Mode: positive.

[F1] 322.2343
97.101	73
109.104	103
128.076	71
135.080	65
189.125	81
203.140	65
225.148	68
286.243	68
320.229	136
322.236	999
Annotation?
The ion is C17H33NNaO3+. This ion alone may not settle the call. tR 6.5 min.

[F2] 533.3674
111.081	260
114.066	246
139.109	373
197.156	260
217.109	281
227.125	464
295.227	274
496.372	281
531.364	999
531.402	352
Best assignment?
Formula: undetermined. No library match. tR 5.7 min.

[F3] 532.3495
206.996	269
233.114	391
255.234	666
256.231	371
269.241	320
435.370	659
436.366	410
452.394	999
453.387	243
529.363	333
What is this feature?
Mass differences fit SO3 to 452.394. Ion formula probably C24H54NO9S+. This ion alone may not settle the call. tR 7.1 min.

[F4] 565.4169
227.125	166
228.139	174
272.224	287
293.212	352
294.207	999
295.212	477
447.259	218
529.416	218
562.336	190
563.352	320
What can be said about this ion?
[2M+Na]+ of C15H29NO3; probably 2-(dodecanoylamino)propanoic acid, CCCCCCCCCCCC(=O)NC(C)C(=O)O or a near isomer. This ion alone may not settle the call. Estimated probability 0.75. tR 5.8 min.

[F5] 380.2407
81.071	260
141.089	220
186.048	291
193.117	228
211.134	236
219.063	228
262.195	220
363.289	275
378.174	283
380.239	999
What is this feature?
The ion is C19H35NNaO5+. This ion alone may not settle the call. tR 5.9 min.

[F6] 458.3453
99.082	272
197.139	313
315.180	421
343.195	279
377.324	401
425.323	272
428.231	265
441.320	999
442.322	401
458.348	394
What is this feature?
Mass differences fit NH3 to 441.320. Formula: undetermined. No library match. tR 6.5 min.

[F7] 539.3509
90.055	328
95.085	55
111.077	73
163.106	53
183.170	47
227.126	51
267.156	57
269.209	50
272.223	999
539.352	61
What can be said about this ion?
Small ions: 90.055 C3H8NO2+. Candidate ion formulas, none certain: C29H51N2O5S+, score 0.19. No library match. tR 5.8 min.

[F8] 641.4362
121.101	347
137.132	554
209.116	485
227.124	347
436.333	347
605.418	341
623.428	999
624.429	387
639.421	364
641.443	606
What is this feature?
Mass differences fit H2O to 623.428, 2 H2O to 605.418. Candidate ion formulas, none certain: C34H61N2O9+, score 0.21. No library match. tR 6.0 min.

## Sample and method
Organism: Homo sapiens
Mass spectrometer: maXis
Sample: material: skin swab, chest; method: reverse phase C18, positive ESI, Maxis Impact II; time: Week 12; clinical group: healthy
Dataset: Lululemon clothes study
Tags: clothes, beauty
